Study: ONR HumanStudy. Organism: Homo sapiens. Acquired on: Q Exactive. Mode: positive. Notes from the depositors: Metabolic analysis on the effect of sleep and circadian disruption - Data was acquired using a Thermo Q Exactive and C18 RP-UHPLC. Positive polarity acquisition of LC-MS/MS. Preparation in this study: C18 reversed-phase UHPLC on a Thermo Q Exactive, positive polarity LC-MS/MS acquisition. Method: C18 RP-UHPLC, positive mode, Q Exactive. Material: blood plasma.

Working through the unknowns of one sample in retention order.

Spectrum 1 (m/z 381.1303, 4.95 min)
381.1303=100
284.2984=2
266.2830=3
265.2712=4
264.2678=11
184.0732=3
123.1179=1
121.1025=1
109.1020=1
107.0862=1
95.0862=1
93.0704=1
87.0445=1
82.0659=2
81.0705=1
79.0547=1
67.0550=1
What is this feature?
Best ion formula, uncertain: C20H22NaO6+. A better scan would help confirm this.

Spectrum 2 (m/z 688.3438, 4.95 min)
604.3150=26
586.3043=19 = C32H44NO9+
386.2843=33 = C21H41NO3P+
385.2739=100
220.0363=33 = C7H11NO5P+
206.1052=18
188.0945=80
184.0733=78 = C5H15NO4P+
170.0834=27
152.0704=48 = C8H10NO2+
140.0706=72 = C7H10NO2+
134.0610=14 = C8H8NO+
131.0872=24
122.0600=95 = C7H8NO+
119.0868=26
117.0709=16 = C9H9+
107.0867=18
106.0660=10 = C7H8N+
105.0708=27 = C8H9+
97.0290=17 = C5H5O2+
95.0864=20 = C7H11+
95.0497=18 = C6H7O+
93.0697=31 = C7H9+
91.0550=35 = C7H7+
86.0599=29 = C4H8NO+
81.0707=29 = C6H9+
79.0544=42 = C6H7+
67.0544=40 = C5H7+
Which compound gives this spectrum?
Tentatively CCC=CCC=CCC=CCC=CCC=CCC=CCCC(=O)OC(CO)COP(=O)(O)OCCNCC1(O)OCC(O)C(O)C1O or a related isomer (C33H54NO12P, [M+H]+). A better scan would help confirm this. Estimated probability 0.51.
Structure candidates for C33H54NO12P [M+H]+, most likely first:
- CCC=CCC=CCC=CCC=CCC=CCC=CCCC(=O)OCC(O)COP(=O)(O)OCCNCC1(O)OCC(O)C(O)C1O: 0.26
- CCC=CCC=CCC=CCC=CCC=CCC=CCCC(=O)OC(CO)COP(=O)(O)OCCNCC1(O)OCC(O)C(O)C1O: 0.21
- not listed: 0.53

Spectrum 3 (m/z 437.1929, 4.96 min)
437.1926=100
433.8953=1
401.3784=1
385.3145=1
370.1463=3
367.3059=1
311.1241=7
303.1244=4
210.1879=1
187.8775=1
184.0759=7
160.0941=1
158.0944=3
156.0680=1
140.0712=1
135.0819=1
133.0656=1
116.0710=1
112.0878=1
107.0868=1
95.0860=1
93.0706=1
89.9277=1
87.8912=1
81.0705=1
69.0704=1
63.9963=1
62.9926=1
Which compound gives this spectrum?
Small ions: 140.0712 C7H10NO2+, 116.0710 C5H10NO2+, 95.0860 C7H11+, 93.0706 C7H9+, 81.0705 C6H9+, 69.0704 C5H9+. Formula: undetermined. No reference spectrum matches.

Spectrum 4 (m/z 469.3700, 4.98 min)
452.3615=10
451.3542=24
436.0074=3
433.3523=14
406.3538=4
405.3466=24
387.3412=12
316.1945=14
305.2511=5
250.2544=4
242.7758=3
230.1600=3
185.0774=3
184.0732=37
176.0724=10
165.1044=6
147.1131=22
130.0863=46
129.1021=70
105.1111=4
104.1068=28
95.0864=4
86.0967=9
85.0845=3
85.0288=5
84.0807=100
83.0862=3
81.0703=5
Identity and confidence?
Small ions: 104.1068 C5H14NO+, 86.0967 C5H12N+, 85.0288 C4H5O2+, 84.0807 C5H10N+, 81.0703 C6H9+. Formula: undetermined. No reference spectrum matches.

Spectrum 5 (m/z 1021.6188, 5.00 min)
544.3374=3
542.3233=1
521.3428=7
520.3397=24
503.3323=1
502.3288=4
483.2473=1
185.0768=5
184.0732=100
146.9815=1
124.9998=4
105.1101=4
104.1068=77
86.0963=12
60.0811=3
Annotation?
Small ions: 104.1068 C5H14NO+, 86.0963 C5H12N+. Formula: undetermined. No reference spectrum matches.

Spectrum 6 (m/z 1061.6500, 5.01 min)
544.3391=5
543.3250=3
542.3214=11
520.3395=6
484.2513=3
483.2478=13
337.2727=2
184.0732=51
146.9816=9 = C2H5NaO4P+
124.9997=2
105.1101=3
104.1068=100 = C5H14NO+
86.0963=18 = C5H12N+
60.0811=3
What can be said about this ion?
Best ion formula, uncertain: C52H100N2NaO14P2+. Estimated probability 0.58.

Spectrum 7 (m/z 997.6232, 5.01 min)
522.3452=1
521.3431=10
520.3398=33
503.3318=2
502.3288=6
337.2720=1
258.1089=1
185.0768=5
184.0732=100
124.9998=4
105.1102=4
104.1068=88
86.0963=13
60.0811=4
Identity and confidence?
Small ions: 104.1068 C5H14NO+, 86.0963 C5H12N+. Formula: undetermined. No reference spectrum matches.

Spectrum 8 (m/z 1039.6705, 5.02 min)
521.3430=7
520.3398=25
503.3320=1
502.3292=5
258.1095=1
185.0767=5
184.0732=100 = C5H15NO4P+
124.9997=5 = C2H6O4P+
105.1101=4
104.1068=93 = C5H14NO+
86.0963=16 = C5H12N+
60.0811=5 = C3H10N+
Identity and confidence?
Best ion formula, uncertain: C52H101N2O14P2+. Likely class: Glycerophospholipids. Estimated probability 0.84.

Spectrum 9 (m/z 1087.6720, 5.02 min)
569.3428=2
568.3386=6
545.3428=3
544.3394=9
526.3288=2
521.3435=2
520.3398=8
502.3292=1
258.1090=1
185.0767=5
184.0732=96 = C5H15NO4P+
146.9816=1
124.9997=5 = C2H6O4P+
105.1101=6
104.1068=100 = C5H14NO+
87.0995=1
86.0963=19 = C5H12N+
60.0811=5 = C3H10N+
Annotation?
Best ion formula, uncertain: C56H101N2O14P2+. Estimated probability 0.59.

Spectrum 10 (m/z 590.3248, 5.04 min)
590.3207=3 = C30H50NNaO7P+ (precursor)
533.2710=2
532.2529=9
531.2479=23 = C27H41NaO7P+ (loss of C3H9N)
184.0735=4
146.9817=20 = C2H5NaO4P+
133.0875=3
105.1115=7
104.1069=100 = C5H14NO+
93.0707=2
89.0595=5
86.0964=19 = C5H12N+
81.0705=2
79.0550=2
71.0863=2
67.0550=2
60.0814=1
Annotation?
A weak lead: LPC 22:6, C30H50NO7P, [M+Na]+. Estimated probability 0.69.

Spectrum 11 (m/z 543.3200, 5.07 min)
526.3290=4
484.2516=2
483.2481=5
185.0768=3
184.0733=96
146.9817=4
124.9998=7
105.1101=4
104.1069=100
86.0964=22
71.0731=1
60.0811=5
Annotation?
Small ions: 104.1069 C5H14NO+, 86.0964 C5H12N+, 60.0811 C3H10N+. Formula: undetermined. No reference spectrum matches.

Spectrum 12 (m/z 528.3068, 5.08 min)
471.2484=28 = C24H40O7P+ (loss of C3H7N)
469.2782=7
388.2938=16
387.2893=49 = C25H39O3+
356.2995=6
325.2786=7
184.0733=13 = C5H15NO4P+
159.1188=6
146.9818=14
145.1017=8 = C11H13+
133.1026=5
131.0856=10 = C10H11+
121.1023=7 = C9H13+
119.0854=11 = C9H11+
109.1024=6
107.0856=9 = C8H11+
105.0708=8 = C8H9+
104.1069=100 = C5H14NO+
98.9852=6 = H4O4P+
95.0854=17 = C7H11+
93.0699=18 = C7H9+
91.0541=12 = C7H7+
86.0964=23 = C5H12N+
81.0699=17 = C6H9+
79.0543=13 = C6H7+
72.0809=10 = C4H10N+
67.0545=17 = C5H7+
62.0604=39 = C2H8NO+
Identity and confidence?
Best ion formula, uncertain: C27H47NO7P+. Estimated probability 0.65.

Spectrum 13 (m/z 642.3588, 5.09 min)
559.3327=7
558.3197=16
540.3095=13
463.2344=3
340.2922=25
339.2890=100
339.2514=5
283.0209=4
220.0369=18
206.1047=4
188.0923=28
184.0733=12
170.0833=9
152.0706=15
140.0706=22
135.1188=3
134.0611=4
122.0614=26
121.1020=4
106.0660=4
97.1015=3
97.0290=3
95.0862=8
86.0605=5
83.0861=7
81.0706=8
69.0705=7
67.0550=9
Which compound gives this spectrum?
Small ions: 95.0862 C7H11+, 86.0605 C4H8NO+, 83.0861 C6H11+, 81.0706 C6H9+, 69.0705 C5H9+, 67.0550 C5H7+. Formula: undetermined. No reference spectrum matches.

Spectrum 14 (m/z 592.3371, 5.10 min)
536.3165=3
534.2797=5
533.2640=20 = C27H43NaO7P+ (loss of C3H9N)
408.4064=4
373.4331=3
184.0734=46
157.1343=7
152.1182=3
146.9835=12 = C4H4O4P+
105.1109=6
104.1069=100 = C5H14NO+
91.0555=3
89.0602=4
88.0598=3
87.1004=3
86.0964=38 = C5H12N+
81.0706=3
70.0569=3
60.0774=2
What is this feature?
Probably LPC 22:5, C30H52NO7P, as [M+Na]+. Estimated probability 0.88.

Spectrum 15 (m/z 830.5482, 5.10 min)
519.3243=11
518.3221=39
460.2516=11
459.2480=41
314.2791=2
313.2717=6 = C19H37O3+
185.0794=3
184.0733=36
146.9818=17 = C2H5NaO4P+
125.0003=1
105.1104=4
104.1069=100 = C5H14NO+
86.0964=17 = C5H12N+
What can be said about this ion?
Tentatively CCCCCCCCCCCCCCCC(=O)OCC(COP(=O)([O-])OCC[N+](C)(C)C)OC(=O)CCCCCCCC1OOC(CCCCCCCC)O1 or a related isomer (C42H82NO11P, [M+Na]+). Estimated probability 0.51.
Structure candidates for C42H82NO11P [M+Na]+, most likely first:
- CCCCCCCCCCCCCCCC(=O)OCC(COP(=O)([O-])OCC[N+](C)(C)C)OC(=O)CCCCCCCC1OOC(CCCCCCCC)O1: 0.38
- not listed: 0.62

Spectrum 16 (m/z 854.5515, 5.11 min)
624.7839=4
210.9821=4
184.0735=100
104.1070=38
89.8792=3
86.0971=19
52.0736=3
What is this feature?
Small ions: 104.1070 C5H14NO+, 86.0971 C5H12N+. Formula: undetermined. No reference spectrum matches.

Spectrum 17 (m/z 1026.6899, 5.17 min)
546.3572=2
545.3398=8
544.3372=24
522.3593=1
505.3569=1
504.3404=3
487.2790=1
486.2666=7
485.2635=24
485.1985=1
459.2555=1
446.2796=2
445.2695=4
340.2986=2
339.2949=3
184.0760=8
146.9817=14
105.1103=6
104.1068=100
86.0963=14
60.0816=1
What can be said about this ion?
Small ions: 104.1068 C5H14NO+, 86.0963 C5H12N+. Formula: undetermined. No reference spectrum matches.

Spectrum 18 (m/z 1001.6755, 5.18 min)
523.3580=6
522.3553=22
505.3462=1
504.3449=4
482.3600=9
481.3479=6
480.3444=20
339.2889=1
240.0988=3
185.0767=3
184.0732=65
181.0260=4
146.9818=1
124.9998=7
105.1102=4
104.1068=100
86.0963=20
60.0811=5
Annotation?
Small ions: 104.1068 C5H14NO+, 86.0963 C5H12N+. Formula: undetermined. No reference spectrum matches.

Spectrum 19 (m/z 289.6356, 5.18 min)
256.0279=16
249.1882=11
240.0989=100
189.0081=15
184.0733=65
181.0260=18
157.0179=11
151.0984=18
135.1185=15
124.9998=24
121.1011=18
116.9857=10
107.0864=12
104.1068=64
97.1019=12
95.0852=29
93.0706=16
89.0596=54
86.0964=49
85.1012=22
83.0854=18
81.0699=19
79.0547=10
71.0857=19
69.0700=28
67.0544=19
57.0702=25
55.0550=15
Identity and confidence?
Small ions: 89.0596 C4H9O2+, 86.0964 C5H12N+, 85.1012 C6H13+, 83.0854 C6H11+, 81.0699 C6H9+, 79.0547 C6H7+, 71.0857 C5H11+, 69.0700 C5H9+, 67.0544 C5H7+, 57.0702 C4H9+, 55.0550 C4H7+. Formula: undetermined. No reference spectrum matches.
